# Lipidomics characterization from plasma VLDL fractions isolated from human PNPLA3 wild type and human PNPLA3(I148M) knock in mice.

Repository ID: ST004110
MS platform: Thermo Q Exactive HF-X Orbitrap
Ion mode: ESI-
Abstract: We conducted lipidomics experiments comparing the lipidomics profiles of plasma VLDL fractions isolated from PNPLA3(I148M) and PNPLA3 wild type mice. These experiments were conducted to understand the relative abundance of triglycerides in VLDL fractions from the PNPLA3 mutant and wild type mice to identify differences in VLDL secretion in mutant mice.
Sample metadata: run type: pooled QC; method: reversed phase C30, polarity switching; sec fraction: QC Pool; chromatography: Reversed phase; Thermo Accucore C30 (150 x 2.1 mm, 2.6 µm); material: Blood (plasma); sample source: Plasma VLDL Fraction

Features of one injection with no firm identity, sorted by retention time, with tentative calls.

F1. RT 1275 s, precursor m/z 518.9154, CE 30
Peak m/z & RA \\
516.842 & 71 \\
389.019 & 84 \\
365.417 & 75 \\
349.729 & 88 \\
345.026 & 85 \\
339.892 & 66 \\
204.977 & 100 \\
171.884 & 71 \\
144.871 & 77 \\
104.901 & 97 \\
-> Reads as inorganic or metal-containing ion.

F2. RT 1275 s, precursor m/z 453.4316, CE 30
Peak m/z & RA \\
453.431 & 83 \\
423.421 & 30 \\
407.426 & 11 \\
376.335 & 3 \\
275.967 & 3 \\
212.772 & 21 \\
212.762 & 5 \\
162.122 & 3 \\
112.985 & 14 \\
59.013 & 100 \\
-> The ion is C29H57O3-.

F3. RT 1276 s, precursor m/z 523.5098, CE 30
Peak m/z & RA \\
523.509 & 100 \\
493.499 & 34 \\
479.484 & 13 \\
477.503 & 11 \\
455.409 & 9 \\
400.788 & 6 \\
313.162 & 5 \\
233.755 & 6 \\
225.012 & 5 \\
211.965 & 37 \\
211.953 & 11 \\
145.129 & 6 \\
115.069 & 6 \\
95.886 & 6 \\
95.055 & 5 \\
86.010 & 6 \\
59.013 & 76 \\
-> Best ion formula, uncertain: C34H67O3-.

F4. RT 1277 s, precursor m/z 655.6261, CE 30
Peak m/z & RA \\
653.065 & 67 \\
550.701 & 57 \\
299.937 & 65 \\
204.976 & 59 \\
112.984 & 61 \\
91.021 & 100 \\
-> Reads as inorganic or metal-containing ion.

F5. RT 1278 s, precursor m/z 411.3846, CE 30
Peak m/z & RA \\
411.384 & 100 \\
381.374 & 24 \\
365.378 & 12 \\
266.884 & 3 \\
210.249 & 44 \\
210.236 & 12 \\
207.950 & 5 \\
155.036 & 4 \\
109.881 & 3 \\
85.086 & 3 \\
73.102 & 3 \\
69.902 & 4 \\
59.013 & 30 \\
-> Neutral losses: CH2O2 to 365.378. No formula scored well. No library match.

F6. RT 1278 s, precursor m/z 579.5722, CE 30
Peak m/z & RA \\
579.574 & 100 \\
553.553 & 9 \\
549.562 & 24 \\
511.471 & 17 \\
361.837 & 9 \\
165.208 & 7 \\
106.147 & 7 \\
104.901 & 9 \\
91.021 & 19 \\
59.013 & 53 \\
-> Best ion formula, uncertain: C38H75O3-.

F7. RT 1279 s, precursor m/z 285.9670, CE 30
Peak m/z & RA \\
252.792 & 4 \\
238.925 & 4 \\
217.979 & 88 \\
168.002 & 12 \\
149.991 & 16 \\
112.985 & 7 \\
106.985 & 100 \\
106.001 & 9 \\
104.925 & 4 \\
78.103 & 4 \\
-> Reads as inorganic or metal-containing ion.

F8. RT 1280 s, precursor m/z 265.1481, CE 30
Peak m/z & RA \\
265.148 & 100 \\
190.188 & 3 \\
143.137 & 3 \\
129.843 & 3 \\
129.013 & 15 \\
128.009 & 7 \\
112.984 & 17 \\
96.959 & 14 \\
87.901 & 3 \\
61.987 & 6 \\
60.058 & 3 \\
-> The ion is C12H25O4S-.
